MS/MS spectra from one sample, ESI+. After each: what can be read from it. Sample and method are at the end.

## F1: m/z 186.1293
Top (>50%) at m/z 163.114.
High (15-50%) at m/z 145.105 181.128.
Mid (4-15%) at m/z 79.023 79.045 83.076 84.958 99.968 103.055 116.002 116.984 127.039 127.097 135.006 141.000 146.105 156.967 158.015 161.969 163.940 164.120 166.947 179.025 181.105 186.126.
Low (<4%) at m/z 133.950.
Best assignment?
By mass alone: 103.055 C8H7+. Eluted at 3.6 min.

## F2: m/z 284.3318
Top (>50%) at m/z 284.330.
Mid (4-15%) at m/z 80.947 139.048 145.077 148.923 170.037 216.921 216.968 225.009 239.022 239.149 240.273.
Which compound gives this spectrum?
Tentative composition C19H42N+. This scan alone may not settle the call. Eluted at 10.1 min.

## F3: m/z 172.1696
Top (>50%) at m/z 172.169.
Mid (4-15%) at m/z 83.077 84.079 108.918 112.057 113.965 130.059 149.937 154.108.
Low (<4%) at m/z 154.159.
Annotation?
C10H22NO+; most likely C10H21NO as [M+H]+. No structure assigned. Eluted at 5.9 min.

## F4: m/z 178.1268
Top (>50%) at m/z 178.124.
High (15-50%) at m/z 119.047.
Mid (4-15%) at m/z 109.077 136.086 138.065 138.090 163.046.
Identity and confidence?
Unassigned. Eluted at 9.9 min.

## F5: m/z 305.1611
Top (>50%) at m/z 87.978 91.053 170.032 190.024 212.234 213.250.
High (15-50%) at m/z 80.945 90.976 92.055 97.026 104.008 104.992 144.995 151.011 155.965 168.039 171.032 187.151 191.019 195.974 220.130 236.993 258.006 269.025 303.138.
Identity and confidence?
By mass alone: 168.039 C6H6N3O3+, 91.053 C7H7+. Eluted at 10.1 min.

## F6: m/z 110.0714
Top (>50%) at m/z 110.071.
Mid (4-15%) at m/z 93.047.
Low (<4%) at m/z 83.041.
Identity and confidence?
Ion formula C5H8N3+; adduct and structure open. This scan alone may not settle the call. Eluted at 9.7 min.

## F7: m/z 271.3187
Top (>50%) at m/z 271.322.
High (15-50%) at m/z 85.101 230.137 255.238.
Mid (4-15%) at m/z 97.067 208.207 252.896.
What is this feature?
Ion formula C18H40N+; adduct and structure open. The selected precursor is its M+1 isotope peak. Eluted at 7.4 min.

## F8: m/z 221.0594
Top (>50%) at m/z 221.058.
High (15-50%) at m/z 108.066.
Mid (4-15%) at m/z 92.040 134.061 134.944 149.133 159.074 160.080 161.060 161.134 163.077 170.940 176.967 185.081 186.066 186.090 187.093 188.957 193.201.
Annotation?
Ion formula C10H10ClN4+; adduct and structure open. This scan alone may not settle the call. Eluted at 2.2 min.

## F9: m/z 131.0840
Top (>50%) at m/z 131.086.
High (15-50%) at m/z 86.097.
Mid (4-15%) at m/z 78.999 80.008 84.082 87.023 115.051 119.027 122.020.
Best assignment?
By mass alone: 84.082 C5H10N+. Eluted at 3.3 min.

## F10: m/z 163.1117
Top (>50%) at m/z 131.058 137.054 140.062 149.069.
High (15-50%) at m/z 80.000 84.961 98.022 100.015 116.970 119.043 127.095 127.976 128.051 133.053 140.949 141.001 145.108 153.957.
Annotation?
Tentative composition C11H15O+. This scan alone may not settle the call. Some main peaks are unassigned, so the spectrum may be mixed. Eluted at 4.1 min.

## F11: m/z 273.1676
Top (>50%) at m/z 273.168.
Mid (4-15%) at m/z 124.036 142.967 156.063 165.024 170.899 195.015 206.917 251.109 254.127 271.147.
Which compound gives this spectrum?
Tentative composition C12H26NaO5+. This scan alone may not settle the call. Eluted at 3.1 min.

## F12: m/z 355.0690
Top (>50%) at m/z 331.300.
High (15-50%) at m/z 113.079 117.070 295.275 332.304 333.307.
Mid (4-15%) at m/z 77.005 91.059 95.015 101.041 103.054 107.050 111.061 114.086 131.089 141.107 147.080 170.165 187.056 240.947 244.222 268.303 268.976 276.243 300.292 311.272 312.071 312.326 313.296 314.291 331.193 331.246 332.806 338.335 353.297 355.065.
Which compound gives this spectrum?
By mass alone: 117.070 C9H9+, 107.050 C7H7O+, 103.054 C8H7+. Eluted at 8.1 min.

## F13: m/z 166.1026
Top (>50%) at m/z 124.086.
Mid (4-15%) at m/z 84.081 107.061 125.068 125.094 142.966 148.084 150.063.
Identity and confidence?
Unassigned. Eluted at 8.2 min.

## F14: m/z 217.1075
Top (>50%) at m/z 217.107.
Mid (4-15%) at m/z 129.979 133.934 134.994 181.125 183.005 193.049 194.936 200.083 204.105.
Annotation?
Tentative composition C10H17O5+. This scan alone may not settle the call. Eluted at 3.2 min.

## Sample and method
Mass spectrometer: maXis
Study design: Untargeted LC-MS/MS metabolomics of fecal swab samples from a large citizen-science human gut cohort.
Run type: blank
Title: AmericanGut3K dataset
